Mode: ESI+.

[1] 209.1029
over 50%: 169.0494 | 15 to 50%: 122.0711 [C6H8N3+]	125.0821 [C5H9N4+]	141.0546	150.1022 [C8H12N3+]	163.0976 [C8H11N4+] | up to 15%: 59.0605 [C2H7N2+]	81.0701 [C6H9+]	83.0603 [C4H7N2+]	95.0854 [C7H11+]	97.0760 [C5H9N2+]	98.0712 [C4H8N3+]	107.0853	109.0283 [C6H5O2+]	110.0713 [C5H8N3+]	111.0916 [C6H11N2+]	112.0869 [C5H10N3+]	117.9595	123.0798	124.0870 [C6H10N3+]	138.1025 [C7H12N3+]	164.0815 [C8H10N3O+]	166.1081	167.0929 [C7H11N4O+]	173.1320	177.0544	191.1280	209.1039 [precursor]
ID: Best ion formula, uncertain: C9H13N4O2+. This scan alone may not settle the call. Eluted at 11.9 min.

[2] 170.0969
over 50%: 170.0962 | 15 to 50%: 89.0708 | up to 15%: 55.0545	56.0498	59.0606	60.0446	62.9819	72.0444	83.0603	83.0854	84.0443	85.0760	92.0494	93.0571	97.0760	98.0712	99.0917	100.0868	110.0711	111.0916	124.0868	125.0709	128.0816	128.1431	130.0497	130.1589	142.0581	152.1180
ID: Best ion formula, uncertain: C12H12N+. Eluted at 11.9 min.

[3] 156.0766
over 50%: 110.0712 [C5H8N3+ histidine immonium] | 15 to 50%: 69.0447 [C3H5N2+]	97.0760 [C5H9N2+]	98.0474	111.0916	114.0912	114.1024	139.0740 [C6H9N3O+•] | up to 15%: 56.0498 [C3H6N+]	58.0653 [C3H8N+]	59.0606 [C2H7N2+]	70.0652 [C4H8N+]	72.0808 [C4H10N+]	83.0603 [C4H7N2+ from *Cc1c[nH]cn1]	84.0556 [C3H6N3+]	85.0396 [C3H5N2O+]	85.0759 [C4H9N2+]	97.0650	98.0963	109.0760	112.0869 [C5H10N3+]	113.1071	114.0661 [C4H8N3O+]	115.0502 [C4H7N2O2+]	115.0939	138.1024	139.1226	156.0766 [precursor]
ID: Likely histidine, NC(Cc1c[nH]cn1)C(=O)O (C6H9N3O2, [M+H]+). Eluted at 11.9 min.
Chance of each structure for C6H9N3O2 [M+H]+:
75% histidine, NC(Cc1c[nH]cn1)C(=O)O
25% none of these

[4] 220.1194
over 50%: 137.0820 [C6H9N4+]	179.0926 [C8H11N4O+] | 15 to 50%: 95.0603 [C5H7N2+]	98.0711 [C4H8N3+]	109.0759 [C6H9N2+]	110.0713 [C5H8N3+]	111.0915 [C6H11N2+]	112.0869 [C5H10N3+]	136.0867 [C7H10N3+]	138.1021 [C7H12N3+]	161.0821 [C8H9N4+]	162.1020 [C9H12N3+]	177.1134	178.1085 [C8H12N5+]	203.1286	220.1190 [precursor] | up to 15%: 56.0498 [C3H6N+]	59.0605 [C2H7N2+]	70.0651 [C4H8N+]	83.0603 [C4H7N2+]	97.0760 [C5H9N2+]	122.0712 [C6H8N3+]	124.0870 [C6H10N3+]	134.0712 [C7H8N3+]	150.1025 [C8H12N3+]	151.0977 [C7H11N4+]	179.1276	202.1085 [C10H12N5+]
ID: Best ion formula, uncertain: C10H14N5O+. Eluted at 11.9 min.

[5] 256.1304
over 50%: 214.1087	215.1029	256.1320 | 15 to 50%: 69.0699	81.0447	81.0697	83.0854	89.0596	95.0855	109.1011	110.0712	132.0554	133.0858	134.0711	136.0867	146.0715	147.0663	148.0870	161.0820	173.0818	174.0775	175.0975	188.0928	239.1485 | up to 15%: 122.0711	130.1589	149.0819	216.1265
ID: By mass alone: 174.0775 C8H8N5+, 173.0818 C9H9N4+, 161.0820 C8H9N4+, 149.0819 C7H9N4+, 148.0870 C8H10N3+, 147.0663 C7H7N4+, 136.0867 C7H10N3+, 134.0711 C7H8N3+, 133.0858 C6H13O3+, 130.1589 C8H20N+, 122.0711 C6H8N3+, 110.0712 C5H8N3+, 109.1011 C8H13+, 95.0855 C7H11+, 89.0596 C4H9O2+, 83.0854 C6H11+, 81.0697 C6H9+, 81.0447 C4H5N2+, 69.0699 C5H9+. No formula scored well. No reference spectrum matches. Eluted at 11.9 min.

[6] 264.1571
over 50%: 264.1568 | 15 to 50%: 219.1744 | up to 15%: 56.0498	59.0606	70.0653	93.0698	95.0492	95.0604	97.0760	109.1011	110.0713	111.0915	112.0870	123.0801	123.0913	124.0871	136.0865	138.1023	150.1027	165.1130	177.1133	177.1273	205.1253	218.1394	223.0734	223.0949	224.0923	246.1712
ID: By mass alone: 165.1130 C8H13N4+, 123.0801 C8H11O+, 112.0870 C5H10N3+, 111.0915 C6H11N2+, 109.1011 C8H13+, 97.0760 C5H9N2+, 95.0492 C6H7O+, 93.0698 C7H9+, 70.0653 C4H8N+, 59.0606 C2H7N2+, 56.0498 C3H6N+. No formula scored well. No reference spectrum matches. Eluted at 11.9 min.

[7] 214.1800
over 50%: 95.0855 [C7H11+]	161.1323 [C12H17+]	173.0820	174.0897 | 15 to 50%: 67.0544 [C5H7+]	69.0699 [C5H9+]	81.0698 [C6H9+]	83.0855 [C6H11+]	85.0648 [C5H9O+]	88.0758	109.1011 [C8H13+]	132.0555	133.1013 [C10H13+]	174.0768	179.1429 [C12H19O+]	214.1797 [precursor] | up to 15%: 71.0492 [C4H7O+]	97.0648 [C6H9O+]	97.1012 [C7H13+]	111.0553	119.0854 [C9H11+]	122.0716	135.1164 [C10H15+]	137.1324 [C10H17+]	146.0712	187.0975	188.0921	197.1538 [C12H21O2+]
ID: C12H24NO2+; most likely C12H20O2 as [M+NH4]+. No structure assigned. Eluted at 11.9 min.

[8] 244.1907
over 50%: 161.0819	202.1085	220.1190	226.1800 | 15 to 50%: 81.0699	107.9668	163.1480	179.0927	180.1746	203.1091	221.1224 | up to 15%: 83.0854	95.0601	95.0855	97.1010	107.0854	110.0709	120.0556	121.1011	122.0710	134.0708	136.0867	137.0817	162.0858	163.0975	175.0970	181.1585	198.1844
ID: C13H26NO3+; most likely C13H25NO3 as [M+H]+. No structure assigned. Some main peaks are unassigned, so the spectrum may be mixed. Eluted at 12.0 min.

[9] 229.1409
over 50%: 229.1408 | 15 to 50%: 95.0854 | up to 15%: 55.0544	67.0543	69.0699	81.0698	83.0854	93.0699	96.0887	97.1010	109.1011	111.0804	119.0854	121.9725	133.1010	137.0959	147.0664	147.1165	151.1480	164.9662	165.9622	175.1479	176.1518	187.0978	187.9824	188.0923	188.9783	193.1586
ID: No formula scored well. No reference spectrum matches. Eluted at 12.0 min.

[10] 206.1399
over 50%: 165.1132 [C8H13N4+]	206.1395 [precursor] | 15 to 50%: 58.0654 [C3H8N+]	73.0647	83.0602 [C4H7N2+]	112.0869 [C5H10N3+]	115.9640	116.0528	122.0711 [C6H8N3+]	123.0914 [C7H11N2+]	124.0868 [C6H10N3+]	133.9744	137.0820 [C6H9N4+]	148.0866 [C8H10N3+]	156.9906	163.0973 [C8H11N4+]	164.0929 [C7H10N5+]	164.1179 [C9H14N3+]	165.0768	166.0972	189.0906	189.1133 [C10H13N4+]	191.1426 | up to 15%: 56.0497 [C3H6N+]	95.0602 [C5H7N2+]	109.0758 [C6H9N2+]	123.0438	179.0928
ID: Best ion formula, uncertain: C10H16N5+. Eluted at 12.0 min.

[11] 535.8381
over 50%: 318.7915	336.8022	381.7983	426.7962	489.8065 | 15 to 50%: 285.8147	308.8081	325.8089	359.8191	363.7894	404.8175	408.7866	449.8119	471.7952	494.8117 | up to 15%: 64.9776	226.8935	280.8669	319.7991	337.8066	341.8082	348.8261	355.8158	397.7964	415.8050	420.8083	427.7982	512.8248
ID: Likely inorganic or metal-containing ion. Eluted at 12.0 min.

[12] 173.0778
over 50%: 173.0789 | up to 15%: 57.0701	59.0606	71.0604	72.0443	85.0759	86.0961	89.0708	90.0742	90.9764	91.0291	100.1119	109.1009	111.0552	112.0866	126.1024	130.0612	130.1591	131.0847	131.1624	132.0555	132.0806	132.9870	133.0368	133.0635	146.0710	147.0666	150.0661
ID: By mass alone: 112.0866 C5H10N3+, 111.0552 C5H7N2O+, 57.0701 C4H9+. No formula scored well. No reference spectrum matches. Eluted at 12.0 min.

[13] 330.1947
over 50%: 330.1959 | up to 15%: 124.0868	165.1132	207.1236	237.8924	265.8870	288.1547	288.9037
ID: By mass alone: 165.1132 C8H13N4+, 124.0868 C6H10N3+. No formula scored well. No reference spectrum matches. Eluted at 12.0 min.

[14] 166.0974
over 50%: 124.0868 [C6H10N3+]	125.0819	166.0969 [precursor] | 15 to 50%: 83.0603 [C4H7N2+] | up to 15%: 59.0606 [C2H7N2+]	83.0239	84.0443 [C4H6NO+]	85.0395	107.0602	109.0759	122.0712	123.0914	125.0709 [C6H9N2O+]	125.0901	126.0659	142.9668	148.0867 [C8H10N3+]	149.0706 [C8H9N2O+]	149.0820	150.1022
ID: C8H12N3O+; most likely C8H11N3O as [M+H]+. No structure assigned. Eluted at 12.0 min.
Chance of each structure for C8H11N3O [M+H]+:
9% N-(2,5-dimethylpyrimidin-4-yl)acetamide, CC(=O)Nc1nc(C)ncc1C (in silico)
4% CC(=O)Nc1cnc(C)nc1C (in silico)
4% CC(=O)Nc1nc(C)cnc1C (in silico)
83% none of these

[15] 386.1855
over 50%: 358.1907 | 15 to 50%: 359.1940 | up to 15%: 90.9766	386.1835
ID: Mass differences fit CO to 358.1907. Tentative formulas, best first: C24H24N3O2+ 0.24. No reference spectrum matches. Eluted at 12.0 min.

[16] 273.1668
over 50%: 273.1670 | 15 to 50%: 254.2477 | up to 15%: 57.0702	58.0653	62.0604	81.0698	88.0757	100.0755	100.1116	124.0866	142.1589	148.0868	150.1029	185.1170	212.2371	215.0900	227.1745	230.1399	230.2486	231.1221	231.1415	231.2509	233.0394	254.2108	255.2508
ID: By mass alone: 148.0868 C8H10N3+, 142.1589 C9H20N+, 124.0866 C6H10N3+, 100.0755 C5H10NO+, 88.0757 C4H10NO+, 58.0653 C3H8N+. No formula scored well. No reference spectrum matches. Eluted at 12.0 min.

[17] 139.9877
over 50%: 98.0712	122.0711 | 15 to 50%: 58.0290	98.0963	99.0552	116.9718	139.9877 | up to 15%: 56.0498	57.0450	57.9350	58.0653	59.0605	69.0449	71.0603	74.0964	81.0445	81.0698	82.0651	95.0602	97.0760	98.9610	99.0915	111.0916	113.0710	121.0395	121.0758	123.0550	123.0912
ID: Likely inorganic or metal-containing ion. This scan alone may not settle the call. Eluted at 12.0 min.

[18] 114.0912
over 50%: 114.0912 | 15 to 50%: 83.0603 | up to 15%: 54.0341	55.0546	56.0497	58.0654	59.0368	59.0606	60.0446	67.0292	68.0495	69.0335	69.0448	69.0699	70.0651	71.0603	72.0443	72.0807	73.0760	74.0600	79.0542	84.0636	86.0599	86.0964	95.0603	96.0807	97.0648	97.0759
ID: C6H12NO+; most likely C6H11NO as [M+H]+. No structure assigned. Eluted at 12.0 min.

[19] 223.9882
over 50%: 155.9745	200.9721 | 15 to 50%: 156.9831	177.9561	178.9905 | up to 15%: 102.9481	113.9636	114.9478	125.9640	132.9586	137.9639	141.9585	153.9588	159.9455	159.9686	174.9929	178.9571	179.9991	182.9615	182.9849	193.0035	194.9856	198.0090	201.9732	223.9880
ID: Likely inorganic or metal-containing ion. Eluted at 12.1 min.

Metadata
Source given for the study: built environment
Mass spectrometer: Q Exactive
Study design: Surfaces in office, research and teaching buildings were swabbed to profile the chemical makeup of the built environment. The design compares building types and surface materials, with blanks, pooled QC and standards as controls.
Setting: teaching building
Material: plastic surface swab
Extract: 50% ethanol
Method: C18 positive ESI Q Exactive Plus
Surface location: garbage_can
Title: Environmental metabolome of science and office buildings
